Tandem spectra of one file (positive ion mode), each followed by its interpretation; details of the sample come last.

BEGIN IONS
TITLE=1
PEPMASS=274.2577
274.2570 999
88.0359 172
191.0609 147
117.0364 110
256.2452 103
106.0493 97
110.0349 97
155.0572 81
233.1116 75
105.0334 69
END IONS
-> Unknown. Eluted at 4.3 min.

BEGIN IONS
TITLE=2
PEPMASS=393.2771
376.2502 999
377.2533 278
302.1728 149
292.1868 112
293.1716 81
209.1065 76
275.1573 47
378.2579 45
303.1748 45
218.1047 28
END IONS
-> Precursor loses NH3 to 376.2502. Formula candidates: C22H37N2O4+ 0.53. Top candidate: [M+H]+ of C22H36N2O4. Under C22H37N2O4+: fragment formulas: 376.2502 C22H34NO4+, 209.1065 C14H13N2+. Eluted at 4.4 min.

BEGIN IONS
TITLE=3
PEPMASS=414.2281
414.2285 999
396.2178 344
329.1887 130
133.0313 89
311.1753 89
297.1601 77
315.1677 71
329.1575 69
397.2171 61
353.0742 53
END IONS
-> Precursor loses H2O to 396.2178. Eluted at 4.8 min.

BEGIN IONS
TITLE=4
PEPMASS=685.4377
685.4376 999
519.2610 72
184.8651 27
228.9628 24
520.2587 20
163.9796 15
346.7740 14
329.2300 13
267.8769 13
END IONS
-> Tentative composition C42H63NaO4P+. This ion alone may not settle the call. Eluted at 6.6 min.

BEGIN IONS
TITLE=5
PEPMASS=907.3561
907.3559 999 precursor
515.1897 8
516.1946 7 C25H33NaO10+•
247.1454 6
END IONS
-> Tentative composition C42H60NaO20+. This scan alone may not settle the call. (p = 0.70). Eluted at 6.6 min.

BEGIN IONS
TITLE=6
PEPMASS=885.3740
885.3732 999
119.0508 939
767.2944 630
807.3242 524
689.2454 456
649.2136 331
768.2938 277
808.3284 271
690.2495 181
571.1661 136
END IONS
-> Tentative composition C42H61O20+. This ion alone may not settle the call. Eluted at 6.6 min.

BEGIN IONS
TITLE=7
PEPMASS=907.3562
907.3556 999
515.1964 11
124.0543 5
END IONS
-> Tentative composition C42H60NaO20+. This scan alone may not settle the call. (p = 0.70). Eluted at 6.6 min.

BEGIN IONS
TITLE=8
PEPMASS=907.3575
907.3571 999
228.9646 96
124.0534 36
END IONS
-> Tentative composition C42H60NaO20+. This scan alone may not settle the call. Eluted at 6.7 min.

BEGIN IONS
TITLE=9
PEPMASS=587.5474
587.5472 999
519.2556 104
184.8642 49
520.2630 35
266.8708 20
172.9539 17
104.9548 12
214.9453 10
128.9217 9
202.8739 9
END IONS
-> Likely inorganic or metal-containing ion. This scan alone may not settle the call. (p = 0.78). Eluted at 7.0 min.

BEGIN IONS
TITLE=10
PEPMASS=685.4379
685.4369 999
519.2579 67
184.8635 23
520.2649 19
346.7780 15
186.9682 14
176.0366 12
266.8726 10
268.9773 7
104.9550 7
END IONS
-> The ion is C42H63NaO4P+. This ion alone may not settle the call. Eluted at 7.1 min.

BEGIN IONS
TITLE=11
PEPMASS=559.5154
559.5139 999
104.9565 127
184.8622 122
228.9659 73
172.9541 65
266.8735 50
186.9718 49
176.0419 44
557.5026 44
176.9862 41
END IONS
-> Likely inorganic or metal-containing ion. (p = 0.65). Eluted at 7.6 min.

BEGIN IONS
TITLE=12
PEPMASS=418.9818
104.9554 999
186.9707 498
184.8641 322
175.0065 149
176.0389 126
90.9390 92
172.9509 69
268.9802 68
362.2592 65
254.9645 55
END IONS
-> Likely inorganic or metal-containing ion. (p = 0.80). Eluted at 8.0 min.

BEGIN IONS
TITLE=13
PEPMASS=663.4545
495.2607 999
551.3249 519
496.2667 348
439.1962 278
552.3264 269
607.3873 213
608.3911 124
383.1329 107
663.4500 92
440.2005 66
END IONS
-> Tentative composition C42H64O4P+. The call may need more than this one scan. Some main peaks are unassigned, so the spectrum may be mixed. Eluted at 8.4 min.

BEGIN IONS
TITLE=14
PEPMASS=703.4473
495.2613 999 C28H41NaO4P+
551.3252 847 C32H49NaO4P+
607.3906 701
663.4598 424
439.2001 210 C24H33NaO4P+
701.4205 82
496.2622 80
209.9274 73
608.3935 67
132.9592 55
END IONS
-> Tentative composition C42H65NaO5P+. (p = 0.87). Eluted at 8.5 min.

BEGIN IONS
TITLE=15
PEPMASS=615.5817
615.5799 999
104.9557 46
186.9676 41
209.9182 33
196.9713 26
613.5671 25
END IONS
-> Likely inorganic or metal-containing ion. (p = 0.80). Eluted at 8.8 min.

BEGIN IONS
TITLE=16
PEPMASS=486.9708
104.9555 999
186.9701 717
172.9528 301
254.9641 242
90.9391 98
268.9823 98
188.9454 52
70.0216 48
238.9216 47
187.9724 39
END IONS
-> Likely inorganic or metal-containing ion. (p = 0.80). Eluted at 9.5 min.

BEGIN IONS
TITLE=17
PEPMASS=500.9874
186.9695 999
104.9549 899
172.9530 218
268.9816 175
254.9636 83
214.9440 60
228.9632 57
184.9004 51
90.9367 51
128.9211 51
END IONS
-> Likely inorganic or metal-containing ion. (p = 0.80). Eluted at 9.5 min.

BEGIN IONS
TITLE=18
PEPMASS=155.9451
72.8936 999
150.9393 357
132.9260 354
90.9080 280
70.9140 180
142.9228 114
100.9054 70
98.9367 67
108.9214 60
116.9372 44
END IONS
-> Likely inorganic or metal-containing ion. (p = 0.80). Eluted at 9.6 min.

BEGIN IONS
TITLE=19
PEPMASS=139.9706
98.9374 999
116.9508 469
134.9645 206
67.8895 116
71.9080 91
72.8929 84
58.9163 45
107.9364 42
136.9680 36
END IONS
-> Likely inorganic or metal-containing ion. (p = 0.80). Eluted at 9.7 min.

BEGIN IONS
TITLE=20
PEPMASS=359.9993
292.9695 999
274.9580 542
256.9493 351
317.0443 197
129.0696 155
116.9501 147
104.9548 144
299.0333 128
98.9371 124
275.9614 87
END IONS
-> Likely inorganic or metal-containing ion. (p = 0.80). Eluted at 9.8 min.

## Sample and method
Source: Paenibacillus
MS platform: impact HD
Preparation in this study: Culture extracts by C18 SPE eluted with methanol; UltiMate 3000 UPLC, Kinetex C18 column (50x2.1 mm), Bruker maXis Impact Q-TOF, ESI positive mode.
Material: bacterial culture extract
Time: 96 h
Medium: Nutrient Broth
Treatment: no additive
Project: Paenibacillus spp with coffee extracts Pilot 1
